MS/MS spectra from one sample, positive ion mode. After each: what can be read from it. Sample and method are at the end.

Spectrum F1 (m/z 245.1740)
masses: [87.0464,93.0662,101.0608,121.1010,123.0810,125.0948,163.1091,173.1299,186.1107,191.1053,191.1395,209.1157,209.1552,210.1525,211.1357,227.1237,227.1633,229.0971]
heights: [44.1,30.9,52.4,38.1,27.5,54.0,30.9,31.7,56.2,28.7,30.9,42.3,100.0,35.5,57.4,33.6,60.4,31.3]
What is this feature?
Ion formula probably C13H25O4+. Much of the strong signal is not assigned to this ion. Retention time: 2.9 min.

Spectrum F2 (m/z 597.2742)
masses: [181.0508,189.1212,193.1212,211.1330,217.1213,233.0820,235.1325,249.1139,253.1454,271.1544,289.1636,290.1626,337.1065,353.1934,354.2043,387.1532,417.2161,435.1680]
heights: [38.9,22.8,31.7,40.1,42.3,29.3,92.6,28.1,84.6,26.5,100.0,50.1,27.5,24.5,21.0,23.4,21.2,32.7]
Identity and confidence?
C26H45O15+; most likely C26H44O15 as [M+H]+. No structure assigned. This scan alone may not settle the call. Retention time: 2.9 min.
Peak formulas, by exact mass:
  181.0508 = C9H9O4+
  193.1212 = C12H17O2+
  211.1330 = C12H19O3+
  217.1213 = C14H17O2+
  233.0820 = C13H13O4+
  235.1325 = C14H19O3+
  249.1139 = C14H17O4+
  253.1454 = C14H21O4+
  271.1544 = C14H23O5+
  289.1636 = C14H25O6+
  353.1934 = C19H29O6+
  387.1532 = C14H27O12+
  417.2161 = C20H33O9+
  435.1680 = C15H31O14+

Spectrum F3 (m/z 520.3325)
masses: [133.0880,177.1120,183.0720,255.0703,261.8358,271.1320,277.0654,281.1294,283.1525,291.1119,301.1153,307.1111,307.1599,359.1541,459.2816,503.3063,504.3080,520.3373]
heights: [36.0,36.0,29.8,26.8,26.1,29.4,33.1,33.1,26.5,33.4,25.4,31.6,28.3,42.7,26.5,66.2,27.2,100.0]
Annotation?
Ion formula probably C22H50NO12+. This scan alone may not settle the call. Retention time: 2.9 min.

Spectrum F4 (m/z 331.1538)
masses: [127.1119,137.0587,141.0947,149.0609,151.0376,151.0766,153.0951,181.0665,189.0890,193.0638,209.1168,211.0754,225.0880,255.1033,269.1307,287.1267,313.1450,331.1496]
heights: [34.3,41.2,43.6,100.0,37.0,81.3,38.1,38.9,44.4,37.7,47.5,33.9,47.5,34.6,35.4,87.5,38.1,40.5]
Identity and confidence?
Ion formula probably C19H23O5+. Retention time: 3.0 min.

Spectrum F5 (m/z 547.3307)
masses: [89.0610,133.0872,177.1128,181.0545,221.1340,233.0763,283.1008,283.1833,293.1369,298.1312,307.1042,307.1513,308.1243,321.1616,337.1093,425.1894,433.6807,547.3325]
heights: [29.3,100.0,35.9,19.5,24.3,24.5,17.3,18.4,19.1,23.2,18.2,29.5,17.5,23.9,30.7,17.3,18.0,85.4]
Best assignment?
Ion formula probably C24H51O13+. This scan alone may not settle the call. Retention time: 3.0 min.

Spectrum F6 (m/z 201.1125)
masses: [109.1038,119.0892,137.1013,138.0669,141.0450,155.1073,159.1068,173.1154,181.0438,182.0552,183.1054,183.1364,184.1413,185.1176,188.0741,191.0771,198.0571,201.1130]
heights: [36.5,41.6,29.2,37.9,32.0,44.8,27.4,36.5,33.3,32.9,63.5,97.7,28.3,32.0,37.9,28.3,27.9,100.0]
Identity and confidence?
Ion formula probably C10H17O4+. Much of the strong signal is not assigned to this ion. Retention time: 3.0 min.

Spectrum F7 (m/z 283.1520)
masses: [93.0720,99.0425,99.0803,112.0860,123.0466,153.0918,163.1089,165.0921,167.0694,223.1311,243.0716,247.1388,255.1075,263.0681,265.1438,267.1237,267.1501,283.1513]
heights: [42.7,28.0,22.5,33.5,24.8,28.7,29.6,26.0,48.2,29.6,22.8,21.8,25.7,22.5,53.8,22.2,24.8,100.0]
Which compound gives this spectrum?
Ion formula probably C15H23O5+. This scan alone may not settle the call. Retention time: 3.0 min.

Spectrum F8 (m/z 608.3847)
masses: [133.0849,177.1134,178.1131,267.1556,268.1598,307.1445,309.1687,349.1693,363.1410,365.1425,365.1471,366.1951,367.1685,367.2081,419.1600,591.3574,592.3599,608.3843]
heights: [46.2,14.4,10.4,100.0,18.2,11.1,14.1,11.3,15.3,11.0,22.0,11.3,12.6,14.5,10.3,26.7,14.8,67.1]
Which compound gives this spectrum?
Ion formula probably C26H58NO14+. This spectrum alone may not be enough to confirm it. Retention time: 3.0 min.

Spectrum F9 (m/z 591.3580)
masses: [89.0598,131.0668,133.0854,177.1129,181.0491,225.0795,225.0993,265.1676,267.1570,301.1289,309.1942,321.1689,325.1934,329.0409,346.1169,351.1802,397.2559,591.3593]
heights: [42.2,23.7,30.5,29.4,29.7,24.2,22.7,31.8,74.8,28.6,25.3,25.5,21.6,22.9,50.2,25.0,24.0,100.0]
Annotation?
Ion formula probably C26H55O14+. This scan alone may not settle the call. Retention time: 3.1 min.

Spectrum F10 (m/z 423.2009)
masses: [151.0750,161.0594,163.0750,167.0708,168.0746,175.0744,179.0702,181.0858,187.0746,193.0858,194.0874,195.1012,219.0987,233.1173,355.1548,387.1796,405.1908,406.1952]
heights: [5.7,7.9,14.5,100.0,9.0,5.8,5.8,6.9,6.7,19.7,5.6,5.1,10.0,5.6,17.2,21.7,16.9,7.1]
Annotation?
[M+H]+ of C22H30O8; best candidate, uncertain: 5,5'-Dimethoxysecoisolariciresinol, COc1cc(CC(CO)C(CO)Cc2cc(OC)c(O)c(OC)c2)cc(OC)c1O. Likely class: Dibenzylbutane lignans. Retention time: 3.1 min.
Ranked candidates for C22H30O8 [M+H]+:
  5,5'-Dimethoxysecoisolariciresinol, COc1cc(CC(CO)C(CO)Cc2cc(OC)c(O)c(OC)c2)cc(OC)c1O (0.57)
  other (0.43)
Peak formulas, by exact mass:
  151.0750 = C9H11O2+
  161.0594 = C10H9O2+
  163.0750 = C10H11O2+
  167.0708 = C9H11O3+
  175.0744 = C11H11O2+
  179.0702 = C10H11O3+
  181.0858 = C10H13O3+
  187.0746 = C12H11O2+
  193.0858 = C11H13O3+
  195.1012 = C11H15O3+
  233.1173 = C14H17O3+
  355.1548 = C21H23O5+ (loss of CH8O3)
  387.1796 = C22H27O6+ (loss of 2 H2O)
  405.1908 = C22H29O7+ (loss of H2O)

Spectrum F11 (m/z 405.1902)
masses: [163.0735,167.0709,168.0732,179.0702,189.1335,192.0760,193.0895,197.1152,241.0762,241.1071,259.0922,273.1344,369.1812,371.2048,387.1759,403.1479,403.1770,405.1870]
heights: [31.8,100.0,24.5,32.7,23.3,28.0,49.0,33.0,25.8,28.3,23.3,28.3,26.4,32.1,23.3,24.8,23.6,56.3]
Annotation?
Composition C22H29O7+; not identified further. This scan alone may not settle the call. Much of the strong signal is not assigned to this ion. Retention time: 3.1 min.

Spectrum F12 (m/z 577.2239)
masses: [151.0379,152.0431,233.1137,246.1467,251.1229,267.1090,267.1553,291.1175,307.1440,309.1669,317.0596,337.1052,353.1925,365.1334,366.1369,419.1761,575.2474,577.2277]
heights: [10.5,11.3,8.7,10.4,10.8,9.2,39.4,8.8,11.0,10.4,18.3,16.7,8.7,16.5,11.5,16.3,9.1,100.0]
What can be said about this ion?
Ion formula probably C27H38NaO12+. This ion alone may not settle the call. Retention time: 3.1 min.
Peak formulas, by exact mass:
  233.1137 = C12H18NaO3+
  267.1090 = C10H19O8+
  267.1553 = C13H24NaO4+
  291.1175 = C23H15+
  337.1052 = C18H18NaO5+
  365.1334 = C20H22NaO5+

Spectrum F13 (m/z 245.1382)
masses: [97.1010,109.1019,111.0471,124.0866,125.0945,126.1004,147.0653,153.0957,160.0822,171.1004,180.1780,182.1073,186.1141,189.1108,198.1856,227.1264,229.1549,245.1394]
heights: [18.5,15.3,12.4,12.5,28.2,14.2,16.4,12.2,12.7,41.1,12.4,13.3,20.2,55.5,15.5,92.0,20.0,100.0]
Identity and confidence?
Ion formula probably C12H21O5+. This scan alone may not settle the call. Retention time: 3.1 min.

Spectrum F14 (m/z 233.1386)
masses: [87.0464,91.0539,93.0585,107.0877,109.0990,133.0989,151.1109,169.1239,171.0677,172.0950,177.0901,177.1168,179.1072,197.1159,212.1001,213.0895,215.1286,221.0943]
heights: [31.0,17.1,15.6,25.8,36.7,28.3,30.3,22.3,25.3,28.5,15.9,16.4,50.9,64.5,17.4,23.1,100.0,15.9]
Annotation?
Ion formula probably C11H21O5+. Retention time: 3.1 min.

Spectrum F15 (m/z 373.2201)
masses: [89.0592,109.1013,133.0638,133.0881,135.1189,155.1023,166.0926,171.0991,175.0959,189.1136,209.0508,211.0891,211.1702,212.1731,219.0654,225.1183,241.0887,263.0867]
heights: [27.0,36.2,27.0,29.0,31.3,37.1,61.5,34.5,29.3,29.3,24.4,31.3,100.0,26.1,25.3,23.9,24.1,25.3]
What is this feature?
Composition C19H33O7+; not identified further. This scan alone may not settle the call. Much of the strong signal is not assigned to this ion. Retention time: 3.2 min.

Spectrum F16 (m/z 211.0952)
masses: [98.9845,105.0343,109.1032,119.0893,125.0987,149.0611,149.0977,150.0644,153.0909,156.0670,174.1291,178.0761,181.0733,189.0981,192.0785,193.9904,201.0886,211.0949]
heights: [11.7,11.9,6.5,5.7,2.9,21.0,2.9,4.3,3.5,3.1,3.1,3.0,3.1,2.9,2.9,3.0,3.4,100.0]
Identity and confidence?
Composition C11H15O4+; not identified further. This scan alone may not settle the call. Retention time: 3.2 min.

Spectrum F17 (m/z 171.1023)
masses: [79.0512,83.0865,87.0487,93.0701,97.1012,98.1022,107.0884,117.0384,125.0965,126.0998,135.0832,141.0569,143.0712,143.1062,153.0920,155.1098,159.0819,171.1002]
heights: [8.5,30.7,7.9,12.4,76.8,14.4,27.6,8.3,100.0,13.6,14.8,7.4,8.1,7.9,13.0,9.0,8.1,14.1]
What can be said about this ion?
Composition C9H15O3+; not identified further. This scan alone may not settle the call. Retention time: 3.2 min.
Peak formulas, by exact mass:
  83.0865 = C6H11+ (loss of C3H4O3)
  93.0701 = C7H9+ (loss of C2H6O3)
  97.1012 = C7H13+ (loss of C2H2O3)
  125.0965 = C8H13O+ (loss of CH2O2)
  143.0712 = C7H11O3+ (loss of C2H4)
  143.1062 = C8H15O2+ (loss of CO)
  153.0920 = C9H13O2+ (loss of H2O)
  171.1002 = precursor

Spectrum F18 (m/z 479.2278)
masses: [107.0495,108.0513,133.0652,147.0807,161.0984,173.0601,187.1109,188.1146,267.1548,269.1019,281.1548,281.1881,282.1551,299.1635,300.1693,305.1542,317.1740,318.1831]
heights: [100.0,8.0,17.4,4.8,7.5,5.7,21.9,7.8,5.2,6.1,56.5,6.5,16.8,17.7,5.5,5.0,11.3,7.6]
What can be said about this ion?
Tentatively OCC1OC(OC(CCc2ccc(O)cc2)CC(O)CCc2ccc(O)cc2)C(O)C(O)C1O or a related isomer (C25H34O9, [M+H]+). Likely class: Diarylheptanoids. Retention time: 3.3 min.
Ranked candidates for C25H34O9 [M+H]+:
  OCC1OC(OC(CCc2ccc(O)cc2)CC(O)CCc2ccc(O)cc2)C(O)C(O)C1O (0.32)
  OCC1OC(OC(CCc2ccc(O)cc2)C(O)CCCc2ccc(O)cc2)C(O)C(O)C1O (0.04)
  other (0.64)
Peak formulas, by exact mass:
  107.0495 = C7H7O+
  133.0652 = C9H9O+
  147.0807 = C10H11O+
  173.0601 = C11H9O2+
  187.1109 = C13H15O+
  269.1019 = C13H17O6+
  281.1548 = C19H21O2+
  281.1881 = C20H25O+
  299.1635 = C19H23O3+
  317.1740 = C19H25O4+

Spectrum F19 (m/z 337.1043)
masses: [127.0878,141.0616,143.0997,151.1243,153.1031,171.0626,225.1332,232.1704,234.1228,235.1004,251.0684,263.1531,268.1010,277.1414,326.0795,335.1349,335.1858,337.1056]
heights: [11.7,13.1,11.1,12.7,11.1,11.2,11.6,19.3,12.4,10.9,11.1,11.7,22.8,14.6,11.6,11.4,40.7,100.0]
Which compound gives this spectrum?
Ion formula probably C18H18NaO5+. This scan alone may not settle the call. Retention time: 3.3 min.

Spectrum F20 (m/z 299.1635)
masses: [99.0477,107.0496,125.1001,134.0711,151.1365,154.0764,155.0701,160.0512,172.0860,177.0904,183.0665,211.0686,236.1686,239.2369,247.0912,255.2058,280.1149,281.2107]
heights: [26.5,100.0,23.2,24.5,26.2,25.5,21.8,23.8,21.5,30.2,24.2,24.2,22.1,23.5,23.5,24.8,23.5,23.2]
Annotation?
Ion formula probably C19H23O3+. This scan alone may not settle the call. Much of the strong signal is not assigned to this ion. Retention time: 3.3 min.

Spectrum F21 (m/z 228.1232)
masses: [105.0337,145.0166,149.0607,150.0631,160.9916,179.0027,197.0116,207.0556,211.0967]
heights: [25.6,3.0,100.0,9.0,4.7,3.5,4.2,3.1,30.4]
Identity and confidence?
[M+NH4]+ of C11H14O4, probably 2-(2-Hydroxyethoxy)ethyl benzoate, O=C(OCCOCCO)c1ccccc1. Likely class: Benzene and substituted derivatives. Retention time: 3.4 min.
Ranked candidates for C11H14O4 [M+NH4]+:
  2-(2-Hydroxyethoxy)ethyl benzoate, O=C(OCCOCCO)c1ccccc1 (0.80)
  other (0.20)
Peak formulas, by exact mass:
  105.0337 = C7H5O+ benzoyl
  149.0607 = C9H9O2+ (piece *CCOC(=O)c1ccccc1)
  211.0967 = C11H15O4+ (loss of NH3)

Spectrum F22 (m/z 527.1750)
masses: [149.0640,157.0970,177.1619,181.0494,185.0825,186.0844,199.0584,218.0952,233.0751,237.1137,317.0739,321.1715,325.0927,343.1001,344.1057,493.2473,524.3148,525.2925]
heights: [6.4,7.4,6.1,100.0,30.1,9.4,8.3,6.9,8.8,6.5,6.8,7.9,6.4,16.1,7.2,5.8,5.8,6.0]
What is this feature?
C24H31O13+; most likely C24H30O13 as [M+H]+. No structure assigned. Retention time: 3.4 min.
Ranked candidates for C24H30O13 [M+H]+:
  COc1cc(C(=O)OCC2OC(Oc3cc(OC)c(OC)c(OC)c3)C(O)C(O)C2O)cc(OC)c1O (0.19)
  COc1cc(OC)c(OC2OC(COC(=O)c3cc(OC)c(O)c(OC)c3)C(O)C(O)C2O)c(OC)c1 (in silico) (0.03)
  other (0.78)
Peak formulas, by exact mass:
  181.0494 = C9H9O4+
  185.0825 = C9H13O4+
  199.0584 = C9H11O5+
  237.1137 = C13H17O4+
  317.0739 = C9H17O12+
  321.1715 = C18H25O5+
  325.0927 = C15H17O8+
  343.1001 = C15H19O9+

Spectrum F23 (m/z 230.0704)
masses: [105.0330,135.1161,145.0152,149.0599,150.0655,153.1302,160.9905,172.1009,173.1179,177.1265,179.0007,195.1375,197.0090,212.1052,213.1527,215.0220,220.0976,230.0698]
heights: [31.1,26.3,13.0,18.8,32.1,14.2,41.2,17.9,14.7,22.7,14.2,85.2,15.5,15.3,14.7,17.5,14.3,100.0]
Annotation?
Unassigned. Retention time: 3.4 min.

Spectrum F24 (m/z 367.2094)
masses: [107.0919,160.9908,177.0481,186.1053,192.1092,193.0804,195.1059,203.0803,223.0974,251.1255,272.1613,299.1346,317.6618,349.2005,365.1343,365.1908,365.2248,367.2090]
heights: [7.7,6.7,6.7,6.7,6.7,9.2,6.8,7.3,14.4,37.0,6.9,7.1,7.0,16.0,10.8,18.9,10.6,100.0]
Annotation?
Precursor loses H2O to 349.2005. Retention time: 3.4 min.

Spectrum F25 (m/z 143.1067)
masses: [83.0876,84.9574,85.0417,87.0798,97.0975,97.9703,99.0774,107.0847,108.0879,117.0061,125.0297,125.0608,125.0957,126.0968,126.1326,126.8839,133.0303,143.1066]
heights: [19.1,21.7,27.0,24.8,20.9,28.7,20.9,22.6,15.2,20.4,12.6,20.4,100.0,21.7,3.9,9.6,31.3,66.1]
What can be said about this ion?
C8H15O2+; most likely C8H14O2 as [M+H]+. No structure assigned. Retention time: 3.5 min.

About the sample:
Organism or sample type: Homo sapiens
Mass spectrometer: maXis (Bruker Daltonics maXis series)
Preparation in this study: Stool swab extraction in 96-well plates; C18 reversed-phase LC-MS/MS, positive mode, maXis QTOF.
Sample: material: human stool
Study: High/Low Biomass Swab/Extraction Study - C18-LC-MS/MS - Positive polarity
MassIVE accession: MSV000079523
